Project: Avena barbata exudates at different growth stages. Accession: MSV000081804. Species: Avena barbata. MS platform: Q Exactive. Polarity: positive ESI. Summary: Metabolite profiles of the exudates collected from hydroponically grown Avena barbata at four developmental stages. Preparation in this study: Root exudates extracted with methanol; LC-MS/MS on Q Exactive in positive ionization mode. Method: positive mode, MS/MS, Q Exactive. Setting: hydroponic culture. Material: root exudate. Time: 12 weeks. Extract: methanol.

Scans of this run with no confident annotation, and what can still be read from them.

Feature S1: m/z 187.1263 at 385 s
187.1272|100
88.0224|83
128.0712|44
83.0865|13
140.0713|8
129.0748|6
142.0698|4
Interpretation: Low-mass fragments fit 83.0865 C6H11+.

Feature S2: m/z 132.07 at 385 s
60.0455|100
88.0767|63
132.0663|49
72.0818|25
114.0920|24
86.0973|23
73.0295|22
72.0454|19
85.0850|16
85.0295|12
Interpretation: No annotation.

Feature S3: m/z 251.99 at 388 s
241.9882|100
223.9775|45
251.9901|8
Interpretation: Reads as inorganic or metal-containing ion. Confidence 0.80.

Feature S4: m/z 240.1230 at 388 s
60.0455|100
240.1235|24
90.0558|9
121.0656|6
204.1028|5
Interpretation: Low-mass fragments fit 121.0656 C8H9O+, 90.0558 C3H8NO2+.

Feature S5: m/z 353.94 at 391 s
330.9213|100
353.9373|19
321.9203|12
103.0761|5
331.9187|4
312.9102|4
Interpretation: Reads as inorganic or metal-containing ion. Confidence 0.80.

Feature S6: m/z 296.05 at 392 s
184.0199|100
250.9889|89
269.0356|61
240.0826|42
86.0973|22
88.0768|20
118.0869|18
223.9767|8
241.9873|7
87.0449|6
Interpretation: Low-mass fragments fit 87.0449 C4H7O2+, 86.0973 C5H12N+. Possible markers: 86.0973 (leucine or isoleucine immonium).

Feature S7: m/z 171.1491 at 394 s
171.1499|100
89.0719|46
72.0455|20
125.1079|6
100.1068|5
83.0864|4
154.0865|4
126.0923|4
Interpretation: Low-mass fragments fit 126.0923 C7H12NO+, 125.1079 C7H13N2+, 89.0719 C3H9N2O+, 83.0864 C6H11+.

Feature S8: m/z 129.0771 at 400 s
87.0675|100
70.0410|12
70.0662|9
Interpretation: Not annotated.

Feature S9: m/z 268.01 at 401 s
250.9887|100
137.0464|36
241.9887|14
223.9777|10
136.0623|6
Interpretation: Reads as inorganic or metal-containing ion. A better scan would help confirm this. Confidence 0.78.

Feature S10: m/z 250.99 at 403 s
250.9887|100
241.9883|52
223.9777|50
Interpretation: Reads as inorganic or metal-containing ion. Confidence 0.80.

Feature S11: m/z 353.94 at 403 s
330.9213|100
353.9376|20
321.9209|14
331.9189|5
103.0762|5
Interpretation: Reads as inorganic or metal-containing ion. Confidence 0.80.

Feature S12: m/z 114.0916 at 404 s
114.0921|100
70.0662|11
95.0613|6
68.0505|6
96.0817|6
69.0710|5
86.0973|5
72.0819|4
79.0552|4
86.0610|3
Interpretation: Low-mass fragments fit 96.0817 C6H10N+, 86.0973 C5H12N+, 86.0610 C4H8NO+. Possible markers: 86.0973 (leucine or isoleucine immonium).

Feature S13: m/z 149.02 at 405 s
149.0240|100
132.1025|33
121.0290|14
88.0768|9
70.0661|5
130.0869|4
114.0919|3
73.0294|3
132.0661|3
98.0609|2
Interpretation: Not annotated.

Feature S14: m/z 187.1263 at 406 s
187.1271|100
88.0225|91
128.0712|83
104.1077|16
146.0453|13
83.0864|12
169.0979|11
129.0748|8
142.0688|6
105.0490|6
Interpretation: Low-mass fragments fit 83.0864 C6H11+.

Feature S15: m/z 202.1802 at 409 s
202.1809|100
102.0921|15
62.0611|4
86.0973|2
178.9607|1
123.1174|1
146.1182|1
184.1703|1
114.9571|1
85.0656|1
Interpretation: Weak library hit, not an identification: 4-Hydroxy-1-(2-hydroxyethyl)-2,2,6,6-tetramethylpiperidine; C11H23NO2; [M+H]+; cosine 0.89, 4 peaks. Low-mass fragments fit 102.0921 C5H12NO+, 86.0973 C5H12N+.

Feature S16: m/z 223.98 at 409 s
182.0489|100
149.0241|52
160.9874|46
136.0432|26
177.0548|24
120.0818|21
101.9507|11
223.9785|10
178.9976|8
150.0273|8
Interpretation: No annotation.

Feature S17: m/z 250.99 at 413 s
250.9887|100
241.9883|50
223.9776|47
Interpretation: Reads as inorganic or metal-containing ion. Confidence 0.80.

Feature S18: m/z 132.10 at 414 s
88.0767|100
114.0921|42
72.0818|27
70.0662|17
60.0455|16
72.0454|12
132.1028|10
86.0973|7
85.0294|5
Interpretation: Low-mass fragments fit 88.0767 C4H10NO+.

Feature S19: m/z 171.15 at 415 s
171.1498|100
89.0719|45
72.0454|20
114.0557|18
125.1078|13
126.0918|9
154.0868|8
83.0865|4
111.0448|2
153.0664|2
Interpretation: Low-mass fragments fit 126.0918 C7H12NO+, 125.1078 C7H13N2+, 89.0719 C3H9N2O+, 83.0865 C6H11+.

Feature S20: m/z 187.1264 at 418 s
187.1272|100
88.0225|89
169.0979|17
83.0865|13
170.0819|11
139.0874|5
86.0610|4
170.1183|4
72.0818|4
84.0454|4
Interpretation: Low-mass fragments fit 83.0865 C6H11+.

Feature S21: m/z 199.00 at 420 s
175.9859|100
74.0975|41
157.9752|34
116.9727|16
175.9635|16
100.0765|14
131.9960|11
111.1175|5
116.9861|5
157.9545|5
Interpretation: Reads as metal adduct ion. Confidence 0.70.

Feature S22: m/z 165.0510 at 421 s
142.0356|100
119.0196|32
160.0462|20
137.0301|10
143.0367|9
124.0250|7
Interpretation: Likely magnesium adduct ion: MgC6H9N2O2+. Confidence 0.94.

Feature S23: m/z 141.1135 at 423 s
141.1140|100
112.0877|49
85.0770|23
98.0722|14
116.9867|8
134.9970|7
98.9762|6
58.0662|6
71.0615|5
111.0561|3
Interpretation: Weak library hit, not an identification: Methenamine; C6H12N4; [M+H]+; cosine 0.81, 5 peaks. Low-mass fragments fit 112.0877 C5H10N3+, 85.0770 C4H9N2+.

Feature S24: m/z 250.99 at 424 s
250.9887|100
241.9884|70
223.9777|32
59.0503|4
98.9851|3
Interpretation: Reads as inorganic or metal-containing ion. Confidence 0.80.

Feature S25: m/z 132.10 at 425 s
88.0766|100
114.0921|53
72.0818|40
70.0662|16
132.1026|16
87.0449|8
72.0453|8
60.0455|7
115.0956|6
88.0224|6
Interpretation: Low-mass fragments fit 88.0766 C4H10NO+, 72.0453 C3H6NO+.

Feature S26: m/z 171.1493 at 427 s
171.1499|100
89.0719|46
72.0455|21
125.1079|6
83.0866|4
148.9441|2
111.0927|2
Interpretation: Low-mass fragments fit 125.1079 C7H13N2+, 89.0719 C3H9N2O+.

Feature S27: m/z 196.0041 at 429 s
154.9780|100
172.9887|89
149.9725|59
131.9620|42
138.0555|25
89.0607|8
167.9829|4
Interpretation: Reads as inorganic or metal-containing ion. Confidence 0.80.

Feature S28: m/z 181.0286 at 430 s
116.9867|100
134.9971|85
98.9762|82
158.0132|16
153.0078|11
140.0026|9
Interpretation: Likely calcium adduct ion: CaC6H9N2O2+. Confidence 0.89.

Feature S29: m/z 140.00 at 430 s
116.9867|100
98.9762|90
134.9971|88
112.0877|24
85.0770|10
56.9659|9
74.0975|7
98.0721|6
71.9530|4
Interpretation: Reads as inorganic or metal-containing ion. Confidence 0.80.

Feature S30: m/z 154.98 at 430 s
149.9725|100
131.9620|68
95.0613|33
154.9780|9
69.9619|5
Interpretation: Reads as inorganic or metal-containing ion. Confidence 0.80.

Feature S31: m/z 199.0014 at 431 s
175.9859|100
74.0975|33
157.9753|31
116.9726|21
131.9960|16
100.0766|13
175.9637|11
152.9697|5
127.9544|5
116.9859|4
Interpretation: Reads as metal adduct ion. Confidence 0.70.

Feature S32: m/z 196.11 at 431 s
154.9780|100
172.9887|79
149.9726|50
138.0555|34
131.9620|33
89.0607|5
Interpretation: Low-mass fragments fit 138.0555 C7H8NO2+, 89.0607 C4H9O2+.

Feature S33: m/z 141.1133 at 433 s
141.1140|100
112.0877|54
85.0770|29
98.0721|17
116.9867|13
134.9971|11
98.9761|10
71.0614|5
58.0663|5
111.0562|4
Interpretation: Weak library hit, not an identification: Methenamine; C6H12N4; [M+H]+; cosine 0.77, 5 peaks. Low-mass fragments fit 112.0877 C5H10N3+, 85.0770 C4H9N2+.

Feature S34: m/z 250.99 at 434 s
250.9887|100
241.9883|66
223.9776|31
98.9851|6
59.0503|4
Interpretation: Reads as inorganic or metal-containing ion. Confidence 0.80.
